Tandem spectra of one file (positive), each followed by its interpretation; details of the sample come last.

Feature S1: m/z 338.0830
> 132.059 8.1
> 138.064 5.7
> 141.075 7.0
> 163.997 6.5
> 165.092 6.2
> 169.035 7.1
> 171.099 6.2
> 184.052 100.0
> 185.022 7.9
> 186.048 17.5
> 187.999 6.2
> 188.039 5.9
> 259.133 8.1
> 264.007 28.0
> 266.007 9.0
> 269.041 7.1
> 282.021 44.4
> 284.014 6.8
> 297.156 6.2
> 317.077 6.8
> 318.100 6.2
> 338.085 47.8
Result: Ion C13H21ClNO5S+, likely [M+H]+ of C13H20ClNO5S; structure open. Likely class: Organic sulfuric acids and derivatives. Estimated probability 0.74. Retention 115 s.
Annotated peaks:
- 165.092 C10H13O2+
- 184.052 C9H11ClNO+
- 185.022 C5H10ClO5+
- 188.039 C7H10NO3S+
- 282.021 C9H13ClNO5S+ (C4H8 lost)
- 338.085 precursor
Chance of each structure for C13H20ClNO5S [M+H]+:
- 0.20 CC(C)(C)NCCc1cc(Cl)c(OS(=O)(=O)O)c(CO)c1 (in silico)
- 0.80 none of these

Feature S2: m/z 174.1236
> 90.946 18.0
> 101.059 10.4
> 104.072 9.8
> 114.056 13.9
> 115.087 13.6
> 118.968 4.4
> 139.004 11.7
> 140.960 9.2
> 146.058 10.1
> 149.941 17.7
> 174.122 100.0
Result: By mass alone: 115.087 C5H11N2O+, 114.056 C5H8NO2+. Retention 45 s.

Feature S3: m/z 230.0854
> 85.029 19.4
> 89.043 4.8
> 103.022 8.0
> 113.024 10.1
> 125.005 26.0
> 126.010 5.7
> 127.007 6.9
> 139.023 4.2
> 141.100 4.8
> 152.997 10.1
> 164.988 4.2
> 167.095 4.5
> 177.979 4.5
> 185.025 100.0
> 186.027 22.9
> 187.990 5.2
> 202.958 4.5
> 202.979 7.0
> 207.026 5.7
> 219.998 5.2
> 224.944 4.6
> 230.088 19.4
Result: Best ion formula, uncertain: C10H16NO3S+. This spectrum alone may not be enough to confirm it. Retention 89 s.

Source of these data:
Source: Homo sapiens
MS platform: maXis 4G
Study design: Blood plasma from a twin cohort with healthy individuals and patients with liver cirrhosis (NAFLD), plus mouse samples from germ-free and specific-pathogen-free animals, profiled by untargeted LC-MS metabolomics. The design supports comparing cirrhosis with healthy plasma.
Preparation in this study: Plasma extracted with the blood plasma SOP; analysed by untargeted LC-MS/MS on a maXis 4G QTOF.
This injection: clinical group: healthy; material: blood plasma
Study: Nobel twin study blood plasma
